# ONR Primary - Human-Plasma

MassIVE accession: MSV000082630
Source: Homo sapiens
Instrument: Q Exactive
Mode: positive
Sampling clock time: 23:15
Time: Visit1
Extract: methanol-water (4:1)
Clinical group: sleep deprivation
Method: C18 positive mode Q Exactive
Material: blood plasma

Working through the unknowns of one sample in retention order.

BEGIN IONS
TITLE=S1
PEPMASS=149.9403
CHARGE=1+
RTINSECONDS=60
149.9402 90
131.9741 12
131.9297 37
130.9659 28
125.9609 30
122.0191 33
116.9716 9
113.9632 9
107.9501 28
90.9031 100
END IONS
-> Likely inorganic or metal-containing ion.

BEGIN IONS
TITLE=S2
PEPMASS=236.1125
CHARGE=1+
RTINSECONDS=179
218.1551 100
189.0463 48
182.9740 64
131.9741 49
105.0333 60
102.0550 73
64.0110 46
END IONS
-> Tentative composition C9H18NO6+. This scan alone may not settle the call.

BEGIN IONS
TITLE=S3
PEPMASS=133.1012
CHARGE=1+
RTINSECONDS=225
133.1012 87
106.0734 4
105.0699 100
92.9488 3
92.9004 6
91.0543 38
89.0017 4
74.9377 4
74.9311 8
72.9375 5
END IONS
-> The ion is C10H13+. This scan alone may not settle the call.
Peaks:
  133.1012: C10H13+ (precursor)
  105.0699: C8H9+ (loss of C2H4)
  91.0543: C7H7+ (loss of C3H6)

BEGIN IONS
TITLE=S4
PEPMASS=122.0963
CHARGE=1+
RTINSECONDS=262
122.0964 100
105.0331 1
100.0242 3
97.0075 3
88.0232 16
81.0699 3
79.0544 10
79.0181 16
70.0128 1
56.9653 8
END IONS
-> The ion is C8H12N+.

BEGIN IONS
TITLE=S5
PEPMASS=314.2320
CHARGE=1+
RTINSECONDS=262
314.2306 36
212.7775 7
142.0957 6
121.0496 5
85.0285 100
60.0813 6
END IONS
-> Tentative composition C17H32NO4+.
Peaks:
  314.2306: C17H32NO4+ (precursor)
  121.0496: C4H9O4+
  85.0285: C4H5O2+
  60.0813: C3H10N+

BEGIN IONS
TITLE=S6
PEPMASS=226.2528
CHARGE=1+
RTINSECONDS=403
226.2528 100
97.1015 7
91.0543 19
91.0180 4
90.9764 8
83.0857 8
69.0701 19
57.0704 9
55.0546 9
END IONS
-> The ion is C15H32N+.
Peaks:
  226.2528: C15H32N+ (precursor)
  97.1015: C7H13+
  83.0857: C6H11+
  69.0701: C5H9+
  57.0704: C4H9+
  55.0546: C4H7+

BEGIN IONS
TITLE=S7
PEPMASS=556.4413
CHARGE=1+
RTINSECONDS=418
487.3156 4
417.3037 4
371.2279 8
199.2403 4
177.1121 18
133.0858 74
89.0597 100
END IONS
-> [M+NH4]+ of C28H58O9; probably Octaethylene glycol monododecyl ether, CCCCCCCCCCCCOCCOCCOCCOCCOCCOCCOCCOCCO or a near isomer.
Peaks:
  371.2279: C16H35O9+
  177.1121: C8H17O4+
  133.0858: C6H13O3+
  89.0597: C4H9O2+
Ranked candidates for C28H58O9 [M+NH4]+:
  Octaethylene glycol monododecyl ether, CCCCCCCCCCCCOCCOCCOCCOCCOCCOCCOCCOCCO: 0.74
  none of these: 0.26

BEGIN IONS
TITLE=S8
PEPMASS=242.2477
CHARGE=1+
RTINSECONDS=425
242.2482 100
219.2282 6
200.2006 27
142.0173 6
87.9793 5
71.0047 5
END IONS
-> Ion C15H32NO+, likely [M+H]+ of C15H31NO; structure open.
Peaks:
  242.2482: C15H32NO+ (precursor)
  200.2006: C12H26NO+ (loss of C3H6)
Ranked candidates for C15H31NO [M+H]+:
  N-(propan-2-yl)dodecanamide, CCCCCCCCCCCC(=O)NC(C)C: 0.07
  N-propyldodecanamide, CCCCCCCCCCCC(=O)NCCC: 0.04
  none of these: 0.89

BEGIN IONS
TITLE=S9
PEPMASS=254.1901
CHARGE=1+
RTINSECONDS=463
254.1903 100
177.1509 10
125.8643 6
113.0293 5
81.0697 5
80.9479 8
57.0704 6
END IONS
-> Tentative composition C18H24N+.
Peaks:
  254.1903: C18H24N+ (precursor)
  177.1509: C12H19N+•
  81.0697: C6H9+
  57.0704: C4H9+

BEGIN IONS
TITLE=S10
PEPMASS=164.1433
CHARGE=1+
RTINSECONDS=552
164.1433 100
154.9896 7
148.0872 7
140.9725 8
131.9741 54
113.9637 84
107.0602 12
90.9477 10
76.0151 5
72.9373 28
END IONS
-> Likely inorganic or metal-containing ion.

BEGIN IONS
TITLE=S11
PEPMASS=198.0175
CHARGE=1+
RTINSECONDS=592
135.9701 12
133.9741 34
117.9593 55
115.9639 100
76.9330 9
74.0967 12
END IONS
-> Likely inorganic or metal-containing ion.

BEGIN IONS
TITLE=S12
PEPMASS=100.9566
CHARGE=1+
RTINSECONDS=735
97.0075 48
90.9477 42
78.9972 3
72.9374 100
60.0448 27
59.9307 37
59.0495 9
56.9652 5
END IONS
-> Likely inorganic or metal-containing ion.
